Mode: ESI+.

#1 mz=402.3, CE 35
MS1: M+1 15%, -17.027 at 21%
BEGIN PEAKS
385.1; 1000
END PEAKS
Ion formula C17H40NO9+; adduct and structure open. A better scan would help confirm this. It comes off at 42.7 min.

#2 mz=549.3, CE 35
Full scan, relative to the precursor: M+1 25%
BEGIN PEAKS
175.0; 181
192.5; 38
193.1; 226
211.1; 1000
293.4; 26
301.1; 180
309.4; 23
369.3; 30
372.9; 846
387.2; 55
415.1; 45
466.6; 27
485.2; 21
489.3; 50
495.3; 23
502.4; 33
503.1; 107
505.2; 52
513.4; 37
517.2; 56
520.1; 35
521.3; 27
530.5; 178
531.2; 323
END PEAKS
Ion formula C25H41O13+; adduct and structure open. A better scan would help confirm this. It comes off at 43.0 min.

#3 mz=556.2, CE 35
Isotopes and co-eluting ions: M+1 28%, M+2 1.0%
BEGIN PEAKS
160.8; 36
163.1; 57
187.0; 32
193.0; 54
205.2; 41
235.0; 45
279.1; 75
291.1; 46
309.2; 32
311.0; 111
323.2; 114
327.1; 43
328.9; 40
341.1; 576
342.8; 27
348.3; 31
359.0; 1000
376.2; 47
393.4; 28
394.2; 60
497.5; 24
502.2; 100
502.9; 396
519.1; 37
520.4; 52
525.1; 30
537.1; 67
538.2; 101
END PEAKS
Ion formula probably C26H38NO12+. A better scan would help confirm this. It comes off at 40.6 min.

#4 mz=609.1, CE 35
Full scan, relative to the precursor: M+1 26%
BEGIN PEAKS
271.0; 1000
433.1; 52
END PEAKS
Ion formula probably C27H29O16+. A better scan would help confirm this. It comes off at 42.7 min.

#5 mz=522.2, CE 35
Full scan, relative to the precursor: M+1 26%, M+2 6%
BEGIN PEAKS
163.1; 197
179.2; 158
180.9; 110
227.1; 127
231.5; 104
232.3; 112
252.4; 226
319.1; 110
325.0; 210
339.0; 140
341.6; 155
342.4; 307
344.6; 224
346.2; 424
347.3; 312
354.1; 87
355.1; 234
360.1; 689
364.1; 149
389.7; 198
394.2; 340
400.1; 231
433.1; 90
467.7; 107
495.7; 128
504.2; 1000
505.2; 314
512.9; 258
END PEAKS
Ion formula probably C22H36NO13+. A better scan would help confirm this. It comes off at 40.2 min.

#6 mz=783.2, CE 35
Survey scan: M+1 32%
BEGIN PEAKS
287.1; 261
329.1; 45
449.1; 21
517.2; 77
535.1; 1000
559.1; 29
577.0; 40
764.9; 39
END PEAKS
Ion formula probably C33H35O22+. A better scan would help confirm this. It comes off at 40.7 min.

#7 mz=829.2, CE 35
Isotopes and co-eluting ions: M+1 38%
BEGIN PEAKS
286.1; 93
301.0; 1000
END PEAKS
Ion formula probably C39H41O20+. A better scan would help confirm this. It comes off at 42.8 min.

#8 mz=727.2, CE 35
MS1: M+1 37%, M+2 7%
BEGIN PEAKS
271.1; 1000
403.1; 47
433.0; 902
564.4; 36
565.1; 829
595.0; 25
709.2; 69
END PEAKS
Ion formula probably C32H39O19+. A better scan would help confirm this. It comes off at 43.0 min.

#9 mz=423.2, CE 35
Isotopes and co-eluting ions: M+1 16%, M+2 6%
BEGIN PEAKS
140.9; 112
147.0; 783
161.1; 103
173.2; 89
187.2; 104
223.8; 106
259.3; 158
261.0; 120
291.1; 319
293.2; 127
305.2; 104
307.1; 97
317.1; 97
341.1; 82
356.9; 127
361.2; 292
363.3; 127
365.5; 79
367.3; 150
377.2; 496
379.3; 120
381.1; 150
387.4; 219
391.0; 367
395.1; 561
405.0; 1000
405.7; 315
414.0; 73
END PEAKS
Ion formula C17H36KO9+; adduct and structure open. Another ion of the same compound would help confirm this. It comes off at 42.8 min.

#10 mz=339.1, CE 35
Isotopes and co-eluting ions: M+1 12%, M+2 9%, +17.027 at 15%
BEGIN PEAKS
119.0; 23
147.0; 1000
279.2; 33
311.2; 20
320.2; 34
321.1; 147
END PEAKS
Ion formula probably C16H19O8+. This spectrum alone may not be enough to confirm it. It comes off at 41.8 min.

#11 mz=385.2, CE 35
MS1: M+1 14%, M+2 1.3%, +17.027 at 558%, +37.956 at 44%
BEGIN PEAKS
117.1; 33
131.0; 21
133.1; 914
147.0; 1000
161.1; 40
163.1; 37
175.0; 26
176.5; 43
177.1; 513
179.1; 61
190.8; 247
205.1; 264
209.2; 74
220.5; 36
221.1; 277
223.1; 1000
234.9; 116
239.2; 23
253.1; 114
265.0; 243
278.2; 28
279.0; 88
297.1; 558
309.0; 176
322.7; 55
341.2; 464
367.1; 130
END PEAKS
Ion formula C17H37O9+; adduct and structure open. Another ion of the same compound would help confirm this. It comes off at 42.7 min.

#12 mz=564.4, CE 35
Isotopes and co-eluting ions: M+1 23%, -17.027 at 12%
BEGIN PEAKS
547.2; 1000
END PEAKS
Ion formula C24H54NO13+; adduct and structure open. A better scan would help confirm this. It comes off at 42.2 min.

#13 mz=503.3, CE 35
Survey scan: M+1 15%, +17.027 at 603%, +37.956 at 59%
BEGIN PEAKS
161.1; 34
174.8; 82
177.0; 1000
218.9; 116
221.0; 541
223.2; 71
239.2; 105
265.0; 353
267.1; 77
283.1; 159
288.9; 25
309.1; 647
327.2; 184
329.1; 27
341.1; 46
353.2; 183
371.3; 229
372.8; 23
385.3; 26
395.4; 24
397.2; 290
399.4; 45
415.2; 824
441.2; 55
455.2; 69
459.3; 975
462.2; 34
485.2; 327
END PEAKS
Ion formula probably C22H47O12+. This spectrum alone may not be enough to confirm it. It comes off at 41.3 min.

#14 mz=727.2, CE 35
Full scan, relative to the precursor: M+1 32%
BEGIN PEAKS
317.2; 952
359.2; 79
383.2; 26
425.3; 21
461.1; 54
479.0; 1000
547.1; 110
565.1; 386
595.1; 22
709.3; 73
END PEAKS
Ion formula probably C31H35O20+. A better scan would help confirm this. It comes off at 39.6 min.

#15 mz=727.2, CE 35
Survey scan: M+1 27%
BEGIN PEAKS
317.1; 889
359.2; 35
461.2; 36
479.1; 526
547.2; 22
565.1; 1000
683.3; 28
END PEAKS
Ion formula probably C31H35O20+. A better scan would help confirm this. It comes off at 40.2 min.

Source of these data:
Listed for the study as a whole: Petroselinum crispum, blank sample
Acquired on: LTQ-FT (Thermo Fisher Scientific)
This injection: tissue: shoot; organism: Petroselinum crispum; treatment: greenhouse grown, 15N labeled; cultivar: Paramount
Dataset: LC-MS analysis of parsley
